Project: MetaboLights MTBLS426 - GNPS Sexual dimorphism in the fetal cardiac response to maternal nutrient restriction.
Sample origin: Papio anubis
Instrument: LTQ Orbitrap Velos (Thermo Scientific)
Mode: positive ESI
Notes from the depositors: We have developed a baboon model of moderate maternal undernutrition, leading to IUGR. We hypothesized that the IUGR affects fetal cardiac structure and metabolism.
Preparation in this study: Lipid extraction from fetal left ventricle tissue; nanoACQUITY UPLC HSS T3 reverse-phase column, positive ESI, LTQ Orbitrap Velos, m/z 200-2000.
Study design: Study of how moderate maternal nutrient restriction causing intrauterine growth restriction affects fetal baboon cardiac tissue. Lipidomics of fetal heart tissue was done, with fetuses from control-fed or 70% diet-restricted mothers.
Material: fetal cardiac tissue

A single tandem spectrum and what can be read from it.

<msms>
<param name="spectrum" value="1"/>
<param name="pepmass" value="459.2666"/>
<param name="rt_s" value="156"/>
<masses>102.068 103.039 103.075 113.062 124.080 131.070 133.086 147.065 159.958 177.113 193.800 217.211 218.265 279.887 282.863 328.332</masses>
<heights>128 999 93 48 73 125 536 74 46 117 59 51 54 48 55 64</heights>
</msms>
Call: Fragments with one fitting formula: 133.086 C6H13O3+, 131.070 C6H11O3+, 103.075 C5H11O2+, 103.039 C4H7O3+. Possible markers: 133.086 (polyethylene glycol unit). No confident formula. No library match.
